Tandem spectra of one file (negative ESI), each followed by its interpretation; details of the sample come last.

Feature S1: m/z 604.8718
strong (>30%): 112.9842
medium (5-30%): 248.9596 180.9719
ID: Reads as inorganic or metal-containing ion. Estimated probability 0.80. Energy setting: 30.

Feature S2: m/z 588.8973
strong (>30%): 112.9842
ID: Reads as inorganic or metal-containing ion. Estimated probability 0.80. Energy setting: 50.

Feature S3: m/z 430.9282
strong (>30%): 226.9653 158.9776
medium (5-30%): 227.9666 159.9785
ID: Reads as inorganic or metal-containing ion. Estimated probability 0.80. Energy setting: 25.

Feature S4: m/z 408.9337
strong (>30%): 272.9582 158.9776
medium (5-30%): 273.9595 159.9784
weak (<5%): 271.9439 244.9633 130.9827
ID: Reads as inorganic or metal-containing ion. Estimated probability 0.80. Energy setting: 25.

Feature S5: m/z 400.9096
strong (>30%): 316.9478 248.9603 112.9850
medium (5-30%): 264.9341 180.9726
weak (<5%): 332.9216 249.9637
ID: Reads as inorganic or metal-containing ion. Estimated probability 0.80. Energy setting: 10.

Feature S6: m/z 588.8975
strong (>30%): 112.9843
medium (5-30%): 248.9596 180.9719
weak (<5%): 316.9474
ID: Reads as inorganic or metal-containing ion. Estimated probability 0.80. Energy setting: 30.

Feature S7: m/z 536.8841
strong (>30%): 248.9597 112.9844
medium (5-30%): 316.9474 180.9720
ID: Reads as inorganic or metal-containing ion. Estimated probability 0.80. Energy setting: 25.

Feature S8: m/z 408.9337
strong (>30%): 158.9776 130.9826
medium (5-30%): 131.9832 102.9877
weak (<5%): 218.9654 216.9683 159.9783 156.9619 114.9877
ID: Reads as inorganic or metal-containing ion. Estimated probability 0.80. Energy setting: 50.

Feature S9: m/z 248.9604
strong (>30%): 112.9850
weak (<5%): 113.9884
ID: Reads as salt cluster ion (C4O4F6Na-). Estimated probability 0.97. Energy setting: 30.

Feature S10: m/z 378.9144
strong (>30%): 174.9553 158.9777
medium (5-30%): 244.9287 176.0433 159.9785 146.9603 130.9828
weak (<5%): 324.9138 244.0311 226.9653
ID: Reads as inorganic or metal-containing ion. Estimated probability 0.80. Energy setting: 30.

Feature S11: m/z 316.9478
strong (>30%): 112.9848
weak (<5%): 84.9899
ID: Reads as salt cluster ion (C5H5O10Na4-). This scan alone may not settle the call. Estimated probability 0.89. Energy setting: 50.

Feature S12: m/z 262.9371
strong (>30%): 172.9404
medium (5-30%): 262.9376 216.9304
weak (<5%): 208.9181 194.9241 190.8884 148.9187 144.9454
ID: Reads as inorganic or metal-containing ion. Estimated probability 0.80. Energy setting: 10.

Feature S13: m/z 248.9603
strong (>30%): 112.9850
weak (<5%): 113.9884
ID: Reads as salt cluster ion (C4O4F6Na-). Estimated probability 0.97. Energy setting: 25.

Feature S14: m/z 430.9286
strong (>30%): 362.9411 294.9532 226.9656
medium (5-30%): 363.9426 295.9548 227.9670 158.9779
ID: Reads as inorganic or metal-containing ion. Estimated probability 0.80. Energy setting: 10.

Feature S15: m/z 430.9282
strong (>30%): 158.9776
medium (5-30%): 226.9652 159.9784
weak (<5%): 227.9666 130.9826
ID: Reads as inorganic or metal-containing ion. Estimated probability 0.80. Energy setting: 30.

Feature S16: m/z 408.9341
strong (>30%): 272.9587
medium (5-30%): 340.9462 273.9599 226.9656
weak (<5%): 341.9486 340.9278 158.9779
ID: Reads as inorganic or metal-containing ion. Estimated probability 0.80. Energy setting: 10.

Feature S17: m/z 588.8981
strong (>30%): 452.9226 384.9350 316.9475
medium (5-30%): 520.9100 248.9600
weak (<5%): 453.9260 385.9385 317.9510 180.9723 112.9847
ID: Reads as inorganic or metal-containing ion. Estimated probability 0.80. Energy setting: 10.

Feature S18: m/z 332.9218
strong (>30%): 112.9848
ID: Reads as salt cluster ion (C5HO6F6NaK-). This scan alone may not settle the call. Estimated probability 0.94. Energy setting: 30.

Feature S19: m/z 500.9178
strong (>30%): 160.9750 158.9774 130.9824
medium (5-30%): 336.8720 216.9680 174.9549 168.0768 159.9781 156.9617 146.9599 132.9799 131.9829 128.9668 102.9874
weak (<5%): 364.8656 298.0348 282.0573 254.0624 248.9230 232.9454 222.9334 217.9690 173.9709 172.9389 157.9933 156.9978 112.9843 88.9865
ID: Reads as inorganic or metal-containing ion. This scan alone may not settle the call. Estimated probability 0.78. Energy setting: 50.

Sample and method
Organism listed for the study: Homo sapiens
Title: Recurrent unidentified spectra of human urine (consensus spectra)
